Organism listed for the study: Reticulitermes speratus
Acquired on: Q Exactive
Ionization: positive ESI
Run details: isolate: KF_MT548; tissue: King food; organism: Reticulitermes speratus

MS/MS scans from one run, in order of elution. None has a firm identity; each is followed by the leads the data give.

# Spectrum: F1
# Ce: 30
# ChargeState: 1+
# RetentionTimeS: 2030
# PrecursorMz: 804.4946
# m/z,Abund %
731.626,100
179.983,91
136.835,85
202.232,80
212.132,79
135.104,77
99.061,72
The ion is C43H76KNO8P+. This ion alone may not settle the call. Much of the strong signal is not assigned to this ion.

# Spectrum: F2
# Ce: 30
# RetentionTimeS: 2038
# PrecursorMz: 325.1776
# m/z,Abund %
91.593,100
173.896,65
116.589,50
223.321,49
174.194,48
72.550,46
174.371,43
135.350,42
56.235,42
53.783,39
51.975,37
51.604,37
The ion is C16H30KO4+. This ion alone may not settle the call. Much of the strong signal is not assigned to this ion.

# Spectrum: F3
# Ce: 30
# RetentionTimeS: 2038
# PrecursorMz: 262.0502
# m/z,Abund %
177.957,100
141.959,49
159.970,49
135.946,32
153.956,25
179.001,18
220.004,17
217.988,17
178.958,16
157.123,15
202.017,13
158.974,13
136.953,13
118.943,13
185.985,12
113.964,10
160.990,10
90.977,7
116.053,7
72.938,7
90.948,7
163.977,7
Likely iron adduct ion: FeC9H18O5+.

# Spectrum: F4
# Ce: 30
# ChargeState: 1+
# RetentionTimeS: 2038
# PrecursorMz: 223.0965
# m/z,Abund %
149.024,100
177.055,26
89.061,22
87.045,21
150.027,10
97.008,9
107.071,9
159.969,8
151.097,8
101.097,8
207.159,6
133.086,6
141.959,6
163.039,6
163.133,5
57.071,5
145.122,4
Likely Diethyl phthalate, CCOC(=O)c1ccccc1C(=O)OCC (C12H14O4, [M+H]+).
Candidates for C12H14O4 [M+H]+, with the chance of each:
- Diethyl phthalate, CCOC(=O)c1ccccc1C(=O)OCC, p=0.85
- other, p=0.15
Assigned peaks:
- m/z 177.055 C10H9O3+
- m/z 163.039 C9H7O3+
- m/z 149.024 C8H5O3+
- m/z 107.071 C4H11O3+
- m/z 89.061 C4H9O2+
- m/z 87.045 C4H7O2+
- m/z 57.071 C4H9+

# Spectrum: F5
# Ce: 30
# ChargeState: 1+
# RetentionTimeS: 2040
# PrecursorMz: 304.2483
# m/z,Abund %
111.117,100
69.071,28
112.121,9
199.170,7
Likely 2,2,4-Trimethyl-1,3-pentadienol diisobutyrate, CC(C)C(=O)OCC(C)(C)C(OC(=O)C(C)C)C(C)C (C16H30O4, [M+NH4]+).
Candidates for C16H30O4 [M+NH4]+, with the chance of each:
- 2,2,4-Trimethyl-1,3-pentadienol diisobutyrate, CC(C)C(=O)OCC(C)(C)C(OC(=O)C(C)C)C(C)C, p=0.87
- (3-butanoyloxy-2,2,4-trimethylpentyl) butanoate, CCCC(=O)OCC(C)(C)C(OC(=O)CCC)C(C)C, p=0.04
- other, p=0.09
Assigned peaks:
- m/z 199.170 C12H23O2+
- m/z 111.117 C8H15+
- m/z 69.071 C5H9+

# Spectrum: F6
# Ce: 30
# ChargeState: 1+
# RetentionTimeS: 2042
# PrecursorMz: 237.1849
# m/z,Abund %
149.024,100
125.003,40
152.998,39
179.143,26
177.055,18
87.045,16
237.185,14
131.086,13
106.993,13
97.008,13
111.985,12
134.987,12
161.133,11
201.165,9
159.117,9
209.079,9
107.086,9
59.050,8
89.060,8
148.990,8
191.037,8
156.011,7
Ion C15H25O2+, likely [M+H]+ of C15H24O2; structure open. Much of the strong signal is not assigned to this ion. The spectrum may be mixed.

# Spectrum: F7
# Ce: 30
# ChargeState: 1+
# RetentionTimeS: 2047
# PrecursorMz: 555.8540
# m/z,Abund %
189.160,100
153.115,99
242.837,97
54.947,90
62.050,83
Reads as inorganic or metal-containing ion. A better scan would help confirm this.

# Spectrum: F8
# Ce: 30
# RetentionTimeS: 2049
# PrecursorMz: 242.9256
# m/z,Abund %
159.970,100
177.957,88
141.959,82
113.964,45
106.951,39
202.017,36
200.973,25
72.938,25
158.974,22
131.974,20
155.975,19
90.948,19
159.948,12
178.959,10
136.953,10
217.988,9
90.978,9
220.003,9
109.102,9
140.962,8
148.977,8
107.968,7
Reads as inorganic or metal-containing ion. The spectrum may be mixed.

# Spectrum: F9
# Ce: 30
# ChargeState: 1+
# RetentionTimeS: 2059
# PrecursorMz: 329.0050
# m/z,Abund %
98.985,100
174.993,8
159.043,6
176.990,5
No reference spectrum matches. Tentative formulas, best first: C6H11N4O8P2+ (61% of fragment height). The first would be C6H10N4O8P2 as [M+H]+.

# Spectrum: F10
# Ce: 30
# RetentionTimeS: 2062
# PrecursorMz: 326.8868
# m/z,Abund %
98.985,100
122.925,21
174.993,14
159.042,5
Reads as inorganic or metal-containing ion. The spectrum may be mixed.

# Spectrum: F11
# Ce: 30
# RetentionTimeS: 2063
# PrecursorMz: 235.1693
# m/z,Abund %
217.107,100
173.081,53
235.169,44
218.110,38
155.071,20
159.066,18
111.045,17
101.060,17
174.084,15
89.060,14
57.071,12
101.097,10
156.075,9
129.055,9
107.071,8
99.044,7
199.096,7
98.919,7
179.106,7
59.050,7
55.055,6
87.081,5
Ion formula probably C15H23O2+. The call may need more than this one scan. Much of the strong signal is not assigned to this ion.

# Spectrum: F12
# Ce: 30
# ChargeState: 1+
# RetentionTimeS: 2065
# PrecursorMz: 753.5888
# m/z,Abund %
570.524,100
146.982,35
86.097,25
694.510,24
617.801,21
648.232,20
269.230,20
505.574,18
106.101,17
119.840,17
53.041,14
Probably SM 36:1;O2, C41H83N2O6P, as [M+Na]+. This ion alone may not settle the call.
Assigned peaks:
- m/z 570.524 C36H69NNaO2+
- m/z 146.982 C2H5NaO4P+
- m/z 86.097 C5H12N+

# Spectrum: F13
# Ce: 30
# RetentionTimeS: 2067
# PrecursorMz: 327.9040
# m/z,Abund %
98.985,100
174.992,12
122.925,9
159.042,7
Reads as inorganic or metal-containing ion.

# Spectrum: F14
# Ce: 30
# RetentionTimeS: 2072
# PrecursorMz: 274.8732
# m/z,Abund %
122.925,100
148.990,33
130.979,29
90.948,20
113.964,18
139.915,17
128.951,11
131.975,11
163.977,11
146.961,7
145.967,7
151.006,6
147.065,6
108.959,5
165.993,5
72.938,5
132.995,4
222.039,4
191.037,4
Reads as inorganic or metal-containing ion.

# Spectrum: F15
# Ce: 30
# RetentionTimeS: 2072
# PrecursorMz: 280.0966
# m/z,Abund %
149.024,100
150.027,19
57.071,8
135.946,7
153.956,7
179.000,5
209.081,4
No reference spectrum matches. Tentative formulas, best first: C17H14NO3+ (31% of fragment height). The spectrum may be mixed.

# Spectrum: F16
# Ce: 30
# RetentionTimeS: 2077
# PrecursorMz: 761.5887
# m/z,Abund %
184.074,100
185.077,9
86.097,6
Probably PC 34:1, C42H82NO8P, as [M+H]+. What was isolated is the M+1 isotope of that ion.

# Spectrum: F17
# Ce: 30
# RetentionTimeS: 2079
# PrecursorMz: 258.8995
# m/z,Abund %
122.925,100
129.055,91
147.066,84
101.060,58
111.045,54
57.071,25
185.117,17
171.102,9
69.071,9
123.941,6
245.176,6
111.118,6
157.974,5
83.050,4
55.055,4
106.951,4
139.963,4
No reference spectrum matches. No formula scored well. The spectrum may be mixed.

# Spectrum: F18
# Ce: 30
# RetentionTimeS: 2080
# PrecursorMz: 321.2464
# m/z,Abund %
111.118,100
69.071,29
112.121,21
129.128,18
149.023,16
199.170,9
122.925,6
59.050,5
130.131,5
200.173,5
Ion C16H34NO5+, likely [M+NH4]+ of C16H30O5; structure open. What was isolated is the M+1 isotope of that ion.

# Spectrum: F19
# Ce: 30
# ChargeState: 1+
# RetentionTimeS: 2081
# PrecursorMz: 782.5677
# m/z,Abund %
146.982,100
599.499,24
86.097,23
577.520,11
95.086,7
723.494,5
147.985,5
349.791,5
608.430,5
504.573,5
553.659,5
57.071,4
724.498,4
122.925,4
Probably PC 34:1, C42H82NO8P, as [M+Na]+.
Assigned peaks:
- m/z 723.494 C39H73NaO8P+
- m/z 608.430 C31H63NO8P+
- m/z 577.520 C37H69O4+
- m/z 146.982 C2H5NaO4P+
- m/z 95.086 C7H11+
- m/z 86.097 C5H12N+
- m/z 57.071 C4H9+

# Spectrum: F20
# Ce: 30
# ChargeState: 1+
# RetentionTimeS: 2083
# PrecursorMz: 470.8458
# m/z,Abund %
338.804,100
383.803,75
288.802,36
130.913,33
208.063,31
Reads as inorganic or metal-containing ion.

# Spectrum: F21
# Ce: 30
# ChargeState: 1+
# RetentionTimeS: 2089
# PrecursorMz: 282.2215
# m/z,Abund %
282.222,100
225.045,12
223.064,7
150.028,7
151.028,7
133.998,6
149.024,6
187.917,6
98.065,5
Reads as siloxane background ion.

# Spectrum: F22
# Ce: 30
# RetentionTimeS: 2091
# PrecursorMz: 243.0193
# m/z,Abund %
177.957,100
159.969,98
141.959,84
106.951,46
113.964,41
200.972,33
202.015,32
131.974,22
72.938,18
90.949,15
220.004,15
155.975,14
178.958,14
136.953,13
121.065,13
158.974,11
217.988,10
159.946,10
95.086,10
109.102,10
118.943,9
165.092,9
Reads as inorganic or metal-containing ion. The spectrum may be mixed.
